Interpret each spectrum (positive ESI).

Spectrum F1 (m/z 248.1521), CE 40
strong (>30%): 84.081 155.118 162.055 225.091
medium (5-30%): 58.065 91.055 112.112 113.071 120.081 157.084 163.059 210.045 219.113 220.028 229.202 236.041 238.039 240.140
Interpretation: Likely multiply charged ion. Another ion of the same compound would help confirm this. Estimated probability 0.90. The spectrum may be mixed. Retention time: 152 s.

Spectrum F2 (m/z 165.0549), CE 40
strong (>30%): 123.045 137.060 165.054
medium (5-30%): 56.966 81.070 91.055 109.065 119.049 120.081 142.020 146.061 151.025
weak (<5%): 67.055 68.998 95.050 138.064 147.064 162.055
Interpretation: Neutral losses: CO to 137.060, C2H2O to 123.045. Ranked ion formulas (unconfirmed): C9H9O3+ (60% of fragment height). If C9H9O3+: peaks explained: 137.060 C8H9O2+, 123.045 C7H7O2+, 119.049 C8H7O+, 109.065 C7H9O+, 95.050 C6H7O+, 91.055 C7H7+, 81.070 C6H9+, 68.998 C3HO2+, 67.055 C5H7+. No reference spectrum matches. The spectrum may be mixed. Retention time: 150 s.

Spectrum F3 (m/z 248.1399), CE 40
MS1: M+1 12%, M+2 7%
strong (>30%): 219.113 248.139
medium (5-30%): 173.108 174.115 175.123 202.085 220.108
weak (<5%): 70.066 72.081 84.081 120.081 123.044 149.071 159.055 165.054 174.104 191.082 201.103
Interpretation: Neutral losses: C2H5NO2 to 173.108. Ranked ion formulas (unconfirmed): C13H18N3O2+ (94% of fragment height). If right, neutral C13H17N3O2, [M+H]+. If C13H18N3O2+: main product ions: 220.108 C11H14N3O2+, 219.113 C12H15N2O2+, 201.103 C12H13N2O+, 191.082 C10H11N2O2+, 175.123 C11H15N2+, 174.104 C10H12N3+, 173.108 C11H13N2+, 149.071 C8H9N2O+, 123.044 C7H7O2+, 84.081 C5H10N+, 70.066 C4H8N+. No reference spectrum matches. Retention time: 140 s.

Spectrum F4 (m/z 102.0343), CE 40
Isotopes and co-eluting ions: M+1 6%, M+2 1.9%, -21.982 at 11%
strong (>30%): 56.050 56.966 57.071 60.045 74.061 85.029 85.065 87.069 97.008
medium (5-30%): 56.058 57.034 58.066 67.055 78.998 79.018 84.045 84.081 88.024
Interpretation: No formula scored well. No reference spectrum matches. Retention time: 147 s.

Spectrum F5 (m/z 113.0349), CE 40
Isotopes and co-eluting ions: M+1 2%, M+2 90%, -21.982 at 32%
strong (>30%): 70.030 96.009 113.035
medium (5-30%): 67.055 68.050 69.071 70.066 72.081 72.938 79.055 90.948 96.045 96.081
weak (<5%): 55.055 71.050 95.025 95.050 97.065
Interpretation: Ion C4H5N2O2+, likely [M+H]+ of C4H4N2O2; structure open. Retention time: 148 s.

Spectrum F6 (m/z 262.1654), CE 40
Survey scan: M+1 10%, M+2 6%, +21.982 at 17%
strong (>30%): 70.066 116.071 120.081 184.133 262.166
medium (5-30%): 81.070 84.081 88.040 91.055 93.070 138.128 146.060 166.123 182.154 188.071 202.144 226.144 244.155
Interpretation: Ion C12H24NO5+, likely [M+H]+ of C12H23NO5; structure open. Estimated probability 0.89. Retention time: 144 s.
Annotated peaks: 262.166 precursor; 244.155 C12H22NO4+ (loss of H2O); 226.144 C12H20NO3+ (loss of 2 H2O); 202.144 C10H20NO3+ (loss of C2H4O2); 184.133 C10H18NO2+ (loss of C2H6O3); 182.154 C11H20NO+ (loss of CH4O4); 166.123 C10H16NO+ (loss of C2H8O4); 146.060 C9H8NO+ (loss of C3H16O4); 138.128 C9H16N+ (loss of C3H8O5); 120.081 C8H10N+ (loss of C4H14O5); 116.071 C5H10NO2+ (loss of C7H14O3); 93.070 C7H9+ (loss of C5H15NO5); 91.055 C7H7+ (loss of C5H17NO5); 88.040 C3H6NO2+ (loss of C9H18O3); 84.081 C5H10N+ (loss of C7H14O5); 81.070 C6H9+ (loss of C6H15NO5); 70.066 C4H8N+ (loss of C8H16O5)

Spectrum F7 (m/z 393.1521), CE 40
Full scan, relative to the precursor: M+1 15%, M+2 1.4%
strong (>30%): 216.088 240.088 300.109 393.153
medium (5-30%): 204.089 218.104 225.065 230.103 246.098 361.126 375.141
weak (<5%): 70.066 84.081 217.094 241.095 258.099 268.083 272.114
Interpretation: Tentatively COC(=O)NC(C(=O)OC)C(O)Cc1c(C)nc2n(C)c3nc[nH]c3c(=O)n12 (C16H20N6O6, [M+H]+). Likely class: Carboxylic acids and derivatives. Estimated probability 0.66. Retention time: 150 s.
Possible structures for C16H20N6O6 [M+H]+ (probability): 66% COC(=O)NC(C(=O)OC)C(O)Cc1c(C)nc2n(C)c3nc[nH]c3c(=O)n12; 3% COC(=O)NC(CC(O)c1c(C)nc2n(C)c3nc[nH]c3c(=O)n12)C(=O)OC (in silico); 31% other
Annotated peaks: 393.153 precursor; 375.141 C16H19N6O5+ (loss of H2O); 361.126 C15H17N6O5+ (loss of CH4O); 300.109 C11H16N4O6+•; 272.114 C12H18NO6+ (loss of C4H3N5); 246.098 C10H16NO6+ (loss of C6H5N5); 230.103 C10H16NO5+ (loss of C6H5N5O); 216.088 C9H14NO5+ (loss of C7H7N5O); 204.089 C9H10N5O+ (loss of C7H11NO5); 84.081 C5H10N+; 70.066 C4H8N+

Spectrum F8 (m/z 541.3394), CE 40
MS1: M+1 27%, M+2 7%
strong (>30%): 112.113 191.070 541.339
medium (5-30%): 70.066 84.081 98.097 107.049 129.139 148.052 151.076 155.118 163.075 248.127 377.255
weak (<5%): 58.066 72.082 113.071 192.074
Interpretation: Ion C30H45N4O5+, likely [M+H]+ of C30H44N4O5; structure open. Estimated probability 0.90. Retention time: 143 s.
Annotated peaks: 541.339 precursor; 377.255 C20H33N4O3+ (loss of C10H12O2); 248.127 C12H16N4O2+•; 191.070 C11H11O3+; 163.075 C10H11O2+; 155.118 C8H15N2O+; 151.076 C9H11O2+; 148.052 C7H6N3O+; 129.139 C7H17N2+; 112.113 C7H14N+; 107.049 C7H7O+; 98.097 C6H12N+; 84.081 C5H10N+; 70.066 C4H8N+; 58.066 C3H8N+

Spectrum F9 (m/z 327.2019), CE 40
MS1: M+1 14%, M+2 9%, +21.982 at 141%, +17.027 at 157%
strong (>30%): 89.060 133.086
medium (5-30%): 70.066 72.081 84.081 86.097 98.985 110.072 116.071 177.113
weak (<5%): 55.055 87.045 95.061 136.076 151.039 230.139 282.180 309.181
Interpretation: Fragments with one fitting formula: 116.071 C5H10NO2+, 89.060 C4H9O2+, 86.097 C5H12N+, 84.081 C5H10N+, 72.081 C4H10N+, 70.066 C4H8N+. Often a marker: 89.060 (polyethylene glycol unit), 84.081 (lysine or pipecolate immonium), 70.066 (proline immonium); isomers are possible. No formula scored well. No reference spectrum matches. Retention time: 148 s.

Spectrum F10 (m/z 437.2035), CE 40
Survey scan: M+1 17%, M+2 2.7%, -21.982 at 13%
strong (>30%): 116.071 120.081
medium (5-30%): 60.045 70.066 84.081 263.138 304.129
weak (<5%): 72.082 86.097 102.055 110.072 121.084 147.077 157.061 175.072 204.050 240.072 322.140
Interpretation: Ion C20H29N4O7+, likely [M+H]+ of C20H28N4O7; structure open. This spectrum alone may not be enough to confirm it. Estimated probability 0.70. Retention time: 153 s.
Possible structures for C20H28N4O7 [M+H]+ (probability): 7% CC(NC(=O)C(N)Cc1ccc(O)cc1)C(=O)N1CCCC1C(=O)NC(CO)C(=O)O (in silico); 5% CC(N)C(=O)NC(Cc1ccc(O)cc1)C(=O)N1CCCC1C(=O)NC(CO)C(=O)O (in silico); 88% other
Annotated peaks: 304.129 C15H18N3O4+ (loss of C5H11NO3); 157.061 C6H9N2O3+; 120.081 C8H10N+; 116.071 C5H10NO2+; 86.097 C5H12N+; 84.081 C5H10N+; 70.066 C4H8N+; 60.045 C2H6NO+

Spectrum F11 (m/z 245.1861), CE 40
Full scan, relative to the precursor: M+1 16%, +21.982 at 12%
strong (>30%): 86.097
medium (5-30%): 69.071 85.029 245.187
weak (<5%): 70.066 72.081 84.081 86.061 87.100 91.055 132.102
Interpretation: [M+H]+ of C12H24N2O3; a weak lead is Leucylleucine, CC(C)CC(N)C(=O)NC(CC(C)C)C(=O)O or something close to it. Likely class: Carboxylic acids and derivatives. Estimated probability 0.66. Retention time: 153 s.
Possible structures for C12H24N2O3 [M+H]+ (probability): 11% Leucylleucine, CC(C)CC(N)C(=O)NC(CC(C)C)C(=O)O; 6% Isoleucylisoleucine, CCC(C)C(N)C(=O)NC(C(=O)O)C(C)CC; 6% H-Leu-Ile-OH, CCC(C)C(NC(=O)C(N)CC(C)C)C(=O)O; 3% H-Ile-Leu-OH, CCC(C)C(N)C(=O)NC(CC(C)C)C(=O)O; 74% other
Annotated peaks: 245.187 precursor; 86.097 C5H12N+ (loss of C7H13NO3); 85.029 C4H5O2+ (loss of C8H20N2O); 69.071 C5H9+ (loss of C7H16N2O3)

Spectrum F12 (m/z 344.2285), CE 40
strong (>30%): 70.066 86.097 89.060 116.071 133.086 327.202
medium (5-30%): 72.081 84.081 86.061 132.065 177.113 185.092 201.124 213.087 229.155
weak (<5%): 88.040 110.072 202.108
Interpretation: Best ion formula, uncertain: C14H34NO8+. Estimated probability 0.82. The spectrum may be mixed. Retention time: 146 s.
Annotated peaks: 327.202 C14H31O8+ (loss of NH3); 177.113 C8H17O4+ (loss of C6H17NO4); 133.086 C6H13O3+; 89.060 C4H9O2+

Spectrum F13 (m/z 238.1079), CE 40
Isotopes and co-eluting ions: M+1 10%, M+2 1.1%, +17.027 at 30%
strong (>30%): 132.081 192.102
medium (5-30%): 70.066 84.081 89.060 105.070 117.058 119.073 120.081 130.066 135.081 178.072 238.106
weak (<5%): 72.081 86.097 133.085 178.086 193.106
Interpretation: [M+H]+ of C12H15NO4; a weak lead is 2-[(2-methoxyacetyl)amino]-3-phenylpropanoic acid, COCC(=O)NC(Cc1ccccc1)C(=O)O or something close to it. Likely class: Carboxylic acids and derivatives. Estimated probability 0.51. Retention time: 138 s.
Possible structures for C12H15NO4 [M+H]+ (probability): 34% 2-[(2-methoxyacetyl)amino]-3-phenylpropanoic acid, COCC(=O)NC(Cc1ccccc1)C(=O)O; 5% N-lactoyl-phenylalanine, CC(O)C(=O)NC(Cc1ccccc1)C(=O)O; 61% other
Annotated peaks: 238.106 precursor; 192.102 C11H14NO2+ (loss of CH2O2); 178.086 C10H12NO2+ (loss of C2H4O2); 135.081 C9H11O+ (loss of C3H5NO3); 132.081 C9H10N+ (loss of C3H6O4); 130.066 C9H8N+ (loss of C3H8O4); 120.081 C8H10N+ (loss of C4H6O4); 105.070 C8H9+ (loss of C4H7NO4); 89.060 C4H9O2+ (loss of C8H7NO2); 86.097 C5H12N+ (loss of C7H4O4); 84.081 C5H10N+ (loss of C7H6O4); 72.081 C4H10N+ (loss of C8H6O4); 70.066 C4H8N+ (loss of C8H8O4)

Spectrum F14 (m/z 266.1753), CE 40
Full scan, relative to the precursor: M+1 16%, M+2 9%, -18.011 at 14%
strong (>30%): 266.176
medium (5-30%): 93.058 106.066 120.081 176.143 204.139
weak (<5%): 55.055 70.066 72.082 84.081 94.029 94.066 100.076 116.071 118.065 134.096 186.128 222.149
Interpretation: Best ion formula, uncertain: C15H24NO3+. Estimated probability 0.70. Retention time: 150 s.
Annotated peaks: 266.176 precursor; 222.149 C13H20NO2+ (loss of C2H4O); 204.139 C13H18NO+ (loss of C2H6O2); 186.128 C13H16N+ (loss of C2H8O3); 176.143 C12H18N+ (loss of C3H6O3); 134.096 C9H12N+ (loss of C6H12O3); 120.081 C8H10N+ (loss of C7H14O3); 118.065 C8H8N+ (loss of C7H16O3); 116.071 C5H10NO2+ (loss of C10H14O); 106.066 C7H8N+ (loss of C8H16O3); 100.076 C5H10NO+ (loss of C10H14O2); 94.066 C6H8N+ (loss of C9H16O3); 94.029 C5H4NO+ (loss of C10H20O2); 93.058 C6H7N+•; 84.081 C5H10N+ (loss of C10H14O3); 72.082 C4H10N+ (loss of C11H14O3); 70.066 C4H8N+ (loss of C11H16O3)

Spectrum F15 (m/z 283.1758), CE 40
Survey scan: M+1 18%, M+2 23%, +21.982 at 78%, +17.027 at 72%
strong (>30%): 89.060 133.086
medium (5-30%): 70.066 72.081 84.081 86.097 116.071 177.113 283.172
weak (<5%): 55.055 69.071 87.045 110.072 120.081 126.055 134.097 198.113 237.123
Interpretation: Fragments with one fitting formula: 116.071 C5H10NO2+, 89.060 C4H9O2+, 86.097 C5H12N+, 84.081 C5H10N+, 72.081 C4H10N+, 70.066 C4H8N+. Often a marker: 89.060 (polyethylene glycol unit), 84.081 (lysine or pipecolate immonium); isomers are possible. Ranked ion formulas (unconfirmed): C13H23N4O3+ (96% of fragment height). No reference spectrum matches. Retention time: 142 s.

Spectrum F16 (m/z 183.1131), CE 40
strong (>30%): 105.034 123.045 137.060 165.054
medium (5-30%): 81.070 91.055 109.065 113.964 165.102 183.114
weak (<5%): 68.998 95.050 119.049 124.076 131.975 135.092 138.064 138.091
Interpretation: Best ion formula, uncertain: C9H15N2O2+. Estimated probability 0.82. The spectrum may be mixed. Retention time: 145 s.
Annotated peaks: 183.114 precursor; 165.102 C9H13N2O+ (loss of H2O); 137.060 C8H9O2+ (loss of CH6N2); 124.076 C7H10NO+ (loss of C2H5NO); 123.045 C7H7O2+ (loss of C2H8N2); 109.065 C7H9O+ (loss of C2H6N2O); 105.034 C7H5O+ (loss of C2H10N2O); 95.050 C6H7O+ (loss of C3H8N2O); 91.055 C7H7+ (loss of C2H8N2O2); 81.070 C6H9+ (loss of C3H6N2O2)

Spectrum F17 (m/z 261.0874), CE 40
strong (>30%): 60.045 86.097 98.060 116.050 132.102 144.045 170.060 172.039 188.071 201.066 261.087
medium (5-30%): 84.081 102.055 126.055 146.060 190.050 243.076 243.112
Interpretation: Ion C13H13N2O4+, likely [M+H]+ of C13H12N2O4; structure open. Estimated probability 0.79. The spectrum may be mixed. Retention time: 152 s.
Annotated peaks: 261.087 precursor; 243.076 C13H11N2O3+ (loss of H2O); 201.066 C11H9N2O2+ (loss of C2H4O2); 190.050 C10H8NO3+ (loss of C3H5NO); 188.071 C11H10NO2+ (loss of C2H3NO2); 172.039 C10H6NO2+ (loss of C3H7NO2); 170.060 C11H8NO+ (loss of C2H5NO3); 146.060 C9H8NO+ (loss of C4H5NO3); 144.045 C9H6NO+ (loss of C4H7NO3); 126.055 C6H8NO2+ (loss of C7H5NO2); 116.050 C8H6N+ (loss of C5H7NO4); 102.055 C4H8NO2+ (loss of C9H5NO2); 98.060 C5H8NO+ (loss of C8H5NO3); 60.045 C2H6NO+

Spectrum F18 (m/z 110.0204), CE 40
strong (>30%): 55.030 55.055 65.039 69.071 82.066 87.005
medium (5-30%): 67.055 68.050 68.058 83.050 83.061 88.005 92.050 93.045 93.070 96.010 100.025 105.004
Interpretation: Fragments with one fitting formula: 65.039 C5H5+. No formula scored well. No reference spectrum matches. Retention time: 141 s.

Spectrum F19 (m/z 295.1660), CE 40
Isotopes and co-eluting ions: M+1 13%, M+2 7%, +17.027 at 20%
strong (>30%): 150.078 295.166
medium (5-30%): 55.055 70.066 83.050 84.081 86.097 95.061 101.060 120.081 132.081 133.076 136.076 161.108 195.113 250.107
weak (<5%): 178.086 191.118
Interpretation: Ion C15H23N2O4+, likely [M+H]+ of C15H22N2O4; structure open. Likely class: Carboxylic acids and derivatives. This scan alone may not settle the call. Estimated probability 0.74. Retention time: 139 s.
Annotated peaks: 295.166 precursor; 250.107 C13H16NO4+ (loss of C2H7N); 195.113 C10H15N2O2+ (loss of C5H8O2); 191.118 C11H15N2O+ (loss of C4H8O3); 178.086 C10H12NO2+ (loss of C5H11NO2); 161.108 C10H13N2+ (loss of C5H10O4); 136.076 C8H10NO+ (loss of C7H13NO3); 133.076 C8H9N2+ (loss of C7H14O4); 132.081 C9H10N+ (loss of C6H13NO4); 120.081 C8H10N+ (loss of C7H13NO4); 101.060 C5H9O2+ (loss of C10H14N2O2); 95.061 C5H7N2+; 86.097 C5H12N+; 84.081 C5H10N+; 83.050 C5H7O+; 70.066 C4H8N+; 55.055 C4H7+

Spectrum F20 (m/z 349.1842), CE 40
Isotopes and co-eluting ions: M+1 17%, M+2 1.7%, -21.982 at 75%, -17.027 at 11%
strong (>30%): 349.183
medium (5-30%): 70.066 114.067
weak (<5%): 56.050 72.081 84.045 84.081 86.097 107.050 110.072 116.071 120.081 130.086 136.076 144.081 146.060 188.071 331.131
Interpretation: Fragments with one fitting formula: 144.081 C10H10N+, 120.081 C8H10N+, 116.071 C5H10NO2+, 114.067 C4H8N3O+, 107.050 C7H7O+, 86.097 C5H12N+, 84.081 C5H10N+, 84.045 C4H6NO+, 72.081 C4H10N+, 70.066 C4H8N+, 56.050 C3H6N+. Often a marker: 120.081 (phenylalanine immonium), 86.097 (leucine or isoleucine immonium), 84.081 (lysine or pipecolate immonium); isomers are possible. No formula scored well. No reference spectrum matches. Retention time: 147 s.

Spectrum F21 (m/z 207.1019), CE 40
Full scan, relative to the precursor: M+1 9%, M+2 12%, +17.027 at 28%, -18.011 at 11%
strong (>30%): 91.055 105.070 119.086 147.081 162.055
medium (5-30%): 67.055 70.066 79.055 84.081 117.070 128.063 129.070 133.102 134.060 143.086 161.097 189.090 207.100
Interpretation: Neutral losses: CH2O2 to 161.097, C2H4O2 to 147.081, CH2O2 + H2O to 143.086. Fragments with one fitting formula: 143.086 C11H11+, 133.102 C10H13+, 129.070 C10H9+, 119.086 C9H11+, 117.070 C9H9+, 105.070 C8H9+, 91.055 C7H7+, 84.081 C5H10N+, 79.055 C6H7+, 70.066 C4H8N+, 67.055 C5H7+. Often a marker: 91.055 (benzyl or tropylium); isomers are possible. No formula scored well. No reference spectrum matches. Retention time: 144 s.

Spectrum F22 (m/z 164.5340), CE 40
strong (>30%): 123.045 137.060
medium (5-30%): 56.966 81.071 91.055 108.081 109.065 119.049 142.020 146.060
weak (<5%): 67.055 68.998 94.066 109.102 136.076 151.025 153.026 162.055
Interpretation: No formula scored well. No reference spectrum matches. The spectrum may be mixed. Retention time: 149 s.

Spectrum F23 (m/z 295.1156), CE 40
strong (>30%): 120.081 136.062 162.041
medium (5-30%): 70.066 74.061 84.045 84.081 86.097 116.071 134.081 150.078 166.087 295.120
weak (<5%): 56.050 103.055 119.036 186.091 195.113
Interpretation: Best ion formula, uncertain: C11H15N6O4+. Estimated probability 0.65. The spectrum may be mixed. Retention time: 144 s.
Annotated peaks: 162.041 C6H4N5O+ (loss of C5H11NO3); 150.078 C6H8N5+ (loss of C5H7NO4); 134.081 C5H12NO3+ (loss of C6H3N5O); 120.081 C8H10N+ (loss of C3H5N5O4); 116.071 C5H10NO2+ (loss of C6H5N5O2); 86.097 C5H12N+; 84.081 C5H10N+; 84.045 C4H6NO+; 74.061 C3H8NO+; 70.066 C4H8N+; 56.050 C3H6N+

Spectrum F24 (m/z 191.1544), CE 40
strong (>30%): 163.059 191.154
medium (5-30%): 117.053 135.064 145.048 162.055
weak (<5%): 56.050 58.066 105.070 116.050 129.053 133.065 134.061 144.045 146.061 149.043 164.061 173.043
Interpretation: Ion formula C12H19N2+; adduct and structure open. Possibly formed in the source. The spectrum may be mixed. Retention time: 152 s.

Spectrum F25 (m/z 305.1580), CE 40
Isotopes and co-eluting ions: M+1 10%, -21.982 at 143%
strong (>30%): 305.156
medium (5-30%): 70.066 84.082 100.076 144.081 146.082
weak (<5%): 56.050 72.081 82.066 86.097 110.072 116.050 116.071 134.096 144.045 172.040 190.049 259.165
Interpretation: Fragments with one fitting formula: 146.082 C6H12NO3+, 134.096 C9H12N+, 116.071 C5H10NO2+, 110.072 C5H8N3+, 100.076 C5H10NO+, 86.097 C5H12N+, 84.082 C5H10N+, 82.066 C5H8N+, 72.081 C4H10N+, 70.066 C4H8N+, 56.050 C3H6N+. Often a marker: 86.097 (leucine or isoleucine immonium), 84.082 (lysine or pipecolate immonium), 70.066 (proline immonium); isomers are possible. No formula scored well. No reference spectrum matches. Retention time: 141 s.

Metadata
Organism: Mus musculus
Acquired on: ABI Sciex 5600 TripleTOF
Treatment: ovariectomy plus saline injection
Material: Feces
Sample: chromatography: Reversed phase; ACQUITY UPLC BEH C18 (100 x 2.1mm,1.7um); sample source: feces
Data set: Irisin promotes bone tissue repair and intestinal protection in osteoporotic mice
